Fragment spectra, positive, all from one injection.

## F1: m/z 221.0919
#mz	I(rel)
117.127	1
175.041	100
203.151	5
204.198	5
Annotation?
Best ion formula, uncertain: C11H13N2O3+. This scan alone may not settle the call. Much of the strong signal is not assigned to this ion. RT 657 s. Collision energy 35.

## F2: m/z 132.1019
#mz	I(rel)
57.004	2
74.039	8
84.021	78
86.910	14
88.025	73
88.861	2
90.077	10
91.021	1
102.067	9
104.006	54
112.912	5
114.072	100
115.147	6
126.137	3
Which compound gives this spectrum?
Best ion formula, uncertain: C6H14NO2+. Much of the strong signal is not assigned to this ion. RT 680 s. Collision energy 35.

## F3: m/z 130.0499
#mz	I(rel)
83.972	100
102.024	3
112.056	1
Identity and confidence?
Best ion formula, uncertain: C5H8NO3+. This scan alone may not settle the call. Much of the strong signal is not assigned to this ion. RT 662 s. Collision energy 35.

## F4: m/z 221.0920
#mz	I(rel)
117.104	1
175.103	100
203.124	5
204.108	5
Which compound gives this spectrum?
Best ion formula, uncertain: C11H13N2O3+. This scan alone may not settle the call. Much of the strong signal is not assigned to this ion. RT 656 s. Collision energy 35.

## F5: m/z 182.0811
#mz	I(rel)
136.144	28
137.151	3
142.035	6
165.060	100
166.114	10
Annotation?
Composition C9H12NO3+; not identified further. This scan alone may not settle the call. Much of the strong signal is not assigned to this ion. RT 657 s. Collision energy 35.

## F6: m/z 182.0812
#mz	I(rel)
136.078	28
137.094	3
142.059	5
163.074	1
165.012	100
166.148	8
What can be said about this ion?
Best ion formula, uncertain: C9H12NO3+. Much of the strong signal is not assigned to this ion. RT 653 s. Collision energy 35.

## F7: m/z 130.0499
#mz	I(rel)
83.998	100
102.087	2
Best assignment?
Best ion formula, uncertain: C5H8NO3+. This scan alone may not settle the call. Much of the strong signal is not assigned to this ion. RT 665 s. Collision energy 35.

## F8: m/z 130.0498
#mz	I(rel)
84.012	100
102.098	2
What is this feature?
Best ion formula, uncertain: C5H8NO3+. Much of the strong signal is not assigned to this ion. RT 678 s. Collision energy 35.

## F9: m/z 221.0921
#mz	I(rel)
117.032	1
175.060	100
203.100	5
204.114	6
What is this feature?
Best ion formula, uncertain: C11H13N2O3+. This scan alone may not settle the call. Much of the strong signal is not assigned to this ion. RT 654 s. Collision energy 35.

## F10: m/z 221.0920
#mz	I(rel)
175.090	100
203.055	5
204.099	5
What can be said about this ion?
Best ion formula, uncertain: C11H13N2O3+. This scan alone may not settle the call. RT 659 s. Collision energy 35.

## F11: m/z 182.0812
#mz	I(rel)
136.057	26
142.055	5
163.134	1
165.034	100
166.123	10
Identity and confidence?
Composition C9H12NO3+; not identified further. This scan alone may not settle the call. Much of the strong signal is not assigned to this ion. RT 655 s. Collision energy 35.

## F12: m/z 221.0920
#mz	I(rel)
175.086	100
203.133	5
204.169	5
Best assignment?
Mass differences fit CH2O2 to 175.086. Best ion formula, uncertain: C11H13N2O3+. RT 665 s. Collision energy 35.

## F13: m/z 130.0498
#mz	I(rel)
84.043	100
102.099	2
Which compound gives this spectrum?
Mass differences fit CH2O2 to 84.043. Best ion formula, uncertain: C5H8NO3+. RT 681 s. Collision energy 35.
Ranked candidates for C5H7NO3 [M+H]+: Pyroglutamic acid, O=C1CCC(C(=O)O)N1 0.24; other 0.76

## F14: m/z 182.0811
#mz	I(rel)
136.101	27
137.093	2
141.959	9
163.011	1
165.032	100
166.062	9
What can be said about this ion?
Composition C9H12NO3+; not identified further. This scan alone may not settle the call. Much of the strong signal is not assigned to this ion. RT 667 s. Collision energy 35.

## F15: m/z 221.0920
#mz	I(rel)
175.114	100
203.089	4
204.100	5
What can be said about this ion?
Best ion formula, uncertain: C11H13N2O3+. This scan alone may not settle the call. Much of the strong signal is not assigned to this ion. RT 664 s. Collision energy 35.

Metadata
Listed for the study as a whole: Physcomitrium patens, blank sample
Acquired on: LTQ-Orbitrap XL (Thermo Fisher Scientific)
Run details: tissue: gametophore; organism: Physcomitrium patens; strain: Gransden; treatment: 34S treatment
Project: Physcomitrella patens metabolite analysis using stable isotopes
